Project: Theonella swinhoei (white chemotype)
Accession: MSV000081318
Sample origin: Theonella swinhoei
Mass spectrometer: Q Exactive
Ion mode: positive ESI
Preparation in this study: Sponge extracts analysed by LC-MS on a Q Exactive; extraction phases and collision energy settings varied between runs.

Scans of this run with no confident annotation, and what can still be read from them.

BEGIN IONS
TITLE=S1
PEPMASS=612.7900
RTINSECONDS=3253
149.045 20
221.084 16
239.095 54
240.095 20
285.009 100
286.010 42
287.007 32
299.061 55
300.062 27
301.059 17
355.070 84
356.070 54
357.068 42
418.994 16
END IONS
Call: Probably not a sample metabolite as such: salt cluster ion, C5H8O18S2Na5K2+.

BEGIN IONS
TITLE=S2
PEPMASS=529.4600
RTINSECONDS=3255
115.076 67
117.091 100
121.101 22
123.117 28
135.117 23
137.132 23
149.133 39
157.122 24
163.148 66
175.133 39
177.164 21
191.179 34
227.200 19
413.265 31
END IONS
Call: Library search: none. No formula scored well. Low-mass fragments fit 123.117 C9H15+, 121.101 C9H13+, 117.091 C6H13O2+, 115.076 C6H11O2+.

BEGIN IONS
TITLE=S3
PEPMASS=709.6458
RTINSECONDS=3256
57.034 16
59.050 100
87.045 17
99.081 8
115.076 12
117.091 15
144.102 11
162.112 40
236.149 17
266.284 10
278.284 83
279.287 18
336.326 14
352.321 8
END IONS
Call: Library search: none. No formula scored well. Low-mass fragments fit 117.091 C6H13O2+, 115.076 C6H11O2+, 99.081 C6H11O+, 87.045 C4H7O2+, 59.050 C3H7O+, 57.034 C3H5O+.

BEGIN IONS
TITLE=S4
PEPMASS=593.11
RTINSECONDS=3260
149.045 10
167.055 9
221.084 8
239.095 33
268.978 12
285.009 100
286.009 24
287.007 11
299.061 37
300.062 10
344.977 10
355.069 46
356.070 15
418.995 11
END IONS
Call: Reads as siloxane background ion.

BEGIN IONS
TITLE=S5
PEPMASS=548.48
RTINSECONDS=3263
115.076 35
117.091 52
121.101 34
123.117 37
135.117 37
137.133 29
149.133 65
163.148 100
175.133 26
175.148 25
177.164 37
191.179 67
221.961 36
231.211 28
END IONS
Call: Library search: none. No formula scored well. Low-mass fragments fit 137.133 C10H17+, 123.117 C9H15+, 121.101 C9H13+, 117.091 C6H13O2+, 115.076 C6H11O2+.

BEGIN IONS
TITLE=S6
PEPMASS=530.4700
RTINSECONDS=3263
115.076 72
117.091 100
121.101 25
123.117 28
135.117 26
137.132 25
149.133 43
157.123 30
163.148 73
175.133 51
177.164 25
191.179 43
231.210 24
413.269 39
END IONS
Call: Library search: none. No formula scored well. Low-mass fragments fit 135.117 C10H15+, 123.117 C9H15+, 121.101 C9H13+, 117.091 C6H13O2+, 115.076 C6H11O2+.

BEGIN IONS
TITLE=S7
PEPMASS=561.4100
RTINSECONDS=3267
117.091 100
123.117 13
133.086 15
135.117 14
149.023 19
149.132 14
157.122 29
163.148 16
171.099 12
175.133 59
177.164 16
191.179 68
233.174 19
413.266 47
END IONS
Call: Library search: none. No formula scored well. Low-mass fragments fit 135.117 C10H15+, 123.117 C9H15+, 117.091 C6H13O2+.

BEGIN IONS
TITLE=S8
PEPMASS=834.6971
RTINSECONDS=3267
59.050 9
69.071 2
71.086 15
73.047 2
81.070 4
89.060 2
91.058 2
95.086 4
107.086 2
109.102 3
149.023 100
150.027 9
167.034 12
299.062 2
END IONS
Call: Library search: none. No formula scored well. Low-mass fragments fit 71.086 C5H11+, 59.050 C3H7O+.
